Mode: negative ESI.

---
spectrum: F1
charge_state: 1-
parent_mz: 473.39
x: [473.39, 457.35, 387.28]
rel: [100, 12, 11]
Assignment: The ion is C27H53O6-. This ion alone may not settle the call. Estimated probability 0.91. Retention 613 s.

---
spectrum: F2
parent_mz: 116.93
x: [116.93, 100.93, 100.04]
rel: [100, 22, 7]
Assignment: Likely inorganic or metal-containing ion. This scan alone may not settle the call. Estimated probability 0.75. Retention 615 s.

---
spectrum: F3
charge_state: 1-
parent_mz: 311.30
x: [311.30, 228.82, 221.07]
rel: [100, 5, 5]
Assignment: The ion is C20H39O2-. This scan alone may not settle the call. Retention 616 s.

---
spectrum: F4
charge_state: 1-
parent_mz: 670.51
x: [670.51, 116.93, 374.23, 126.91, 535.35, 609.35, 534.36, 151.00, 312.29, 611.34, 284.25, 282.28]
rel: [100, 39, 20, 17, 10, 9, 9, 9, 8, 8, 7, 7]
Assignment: Best ion formula, uncertain: C38H72NO6S-. This scan alone may not settle the call. Retention 618 s.

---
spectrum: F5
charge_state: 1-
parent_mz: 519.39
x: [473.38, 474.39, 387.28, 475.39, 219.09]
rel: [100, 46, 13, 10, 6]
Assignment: Best ion formula, uncertain: C28H55O8-. This scan alone may not settle the call. Estimated probability 0.83. Retention 618 s.

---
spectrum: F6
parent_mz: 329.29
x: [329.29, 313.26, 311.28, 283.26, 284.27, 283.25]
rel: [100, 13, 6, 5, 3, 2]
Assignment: Best ion formula, uncertain: C20H41OS-. This scan alone may not settle the call. Estimated probability 0.70. Retention 624 s.

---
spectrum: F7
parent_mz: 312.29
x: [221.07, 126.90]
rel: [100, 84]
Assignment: The ion is C19H38NO2-. This scan alone may not settle the call. Retention 624 s.

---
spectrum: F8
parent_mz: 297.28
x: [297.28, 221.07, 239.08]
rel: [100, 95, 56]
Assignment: The ion is C19H37O2-. This scan alone may not settle the call. Retention 626 s.

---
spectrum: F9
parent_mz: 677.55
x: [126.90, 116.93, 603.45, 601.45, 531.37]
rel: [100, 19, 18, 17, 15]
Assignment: Likely inorganic or metal-containing ion. This scan alone may not settle the call. Estimated probability 0.78. Retention 628 s.

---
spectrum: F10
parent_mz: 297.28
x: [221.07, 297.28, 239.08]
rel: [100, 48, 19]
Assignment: The ion is C19H37O2-. This scan alone may not settle the call. Retention 628 s.

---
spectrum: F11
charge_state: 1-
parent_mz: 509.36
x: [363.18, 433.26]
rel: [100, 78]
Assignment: Best ion formula, uncertain: C33H49O4-. This scan alone may not settle the call. Retention 630 s.

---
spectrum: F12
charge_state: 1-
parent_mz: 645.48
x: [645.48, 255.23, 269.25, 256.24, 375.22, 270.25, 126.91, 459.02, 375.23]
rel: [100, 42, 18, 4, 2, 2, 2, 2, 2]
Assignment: Best ion formula, uncertain: C36H69O7S-. This scan alone may not settle the call. Estimated probability 0.70. Retention 631 s.

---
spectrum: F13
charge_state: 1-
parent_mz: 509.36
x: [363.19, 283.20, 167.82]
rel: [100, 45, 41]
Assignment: Best ion formula, uncertain: C33H49O4-. This scan alone may not settle the call. Retention 632 s.

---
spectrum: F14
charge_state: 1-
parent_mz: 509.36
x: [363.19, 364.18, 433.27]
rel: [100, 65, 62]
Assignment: Best ion formula, uncertain: C33H49O4-. This scan alone may not settle the call. Retention 634 s.

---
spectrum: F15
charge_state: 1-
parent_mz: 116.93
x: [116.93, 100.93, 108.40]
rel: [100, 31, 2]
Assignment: Likely inorganic or metal-containing ion. This scan alone may not settle the call. Estimated probability 0.77. Retention 635 s.

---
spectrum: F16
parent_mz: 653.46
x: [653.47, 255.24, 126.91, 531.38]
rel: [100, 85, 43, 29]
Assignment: Best ion formula, uncertain: C37H65O9-. This ion alone may not settle the call. Retention 637 s.

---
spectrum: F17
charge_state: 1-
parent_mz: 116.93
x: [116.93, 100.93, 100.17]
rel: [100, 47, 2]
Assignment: Likely inorganic or metal-containing ion. This scan alone may not settle the call. Estimated probability 0.78. Retention 639 s.

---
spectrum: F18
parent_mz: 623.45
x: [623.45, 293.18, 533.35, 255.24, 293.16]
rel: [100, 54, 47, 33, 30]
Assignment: Best ion formula, uncertain: C36H63O8-. This scan alone may not settle the call. Retention 641 s.

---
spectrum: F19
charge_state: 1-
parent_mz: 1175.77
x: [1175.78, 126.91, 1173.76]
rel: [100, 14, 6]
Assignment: Best ion formula, uncertain: C66H112O15P-. This scan alone may not settle the call. Retention 643 s.

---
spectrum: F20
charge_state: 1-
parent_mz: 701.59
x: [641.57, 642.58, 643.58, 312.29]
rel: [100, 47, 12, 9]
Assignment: Best ion formula, uncertain: C41H81O8-. This ion alone may not settle the call. Estimated probability 0.53. Retention 646 s.

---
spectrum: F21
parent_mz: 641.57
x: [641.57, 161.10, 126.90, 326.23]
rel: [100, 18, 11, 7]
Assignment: Best ion formula, uncertain: C39H77O6-. This scan alone may not settle the call. Retention 646 s.

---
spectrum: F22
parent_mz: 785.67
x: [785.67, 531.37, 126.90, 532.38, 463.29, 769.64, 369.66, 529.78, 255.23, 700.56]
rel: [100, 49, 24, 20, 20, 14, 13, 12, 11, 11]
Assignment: Best ion formula, uncertain: C50H89O6-. This scan alone may not settle the call. Retention 647 s.

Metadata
Organism: Asparagopsis taxiformis
Mass spectrometer: Bruker timsTOF
Study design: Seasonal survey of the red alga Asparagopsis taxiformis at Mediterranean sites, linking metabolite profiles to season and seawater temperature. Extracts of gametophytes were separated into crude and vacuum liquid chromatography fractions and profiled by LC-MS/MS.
Run details: time: Fall; material: gametophyte thalli; sampling year: 2022; site: Shikmona; fractiontype: D'
Project: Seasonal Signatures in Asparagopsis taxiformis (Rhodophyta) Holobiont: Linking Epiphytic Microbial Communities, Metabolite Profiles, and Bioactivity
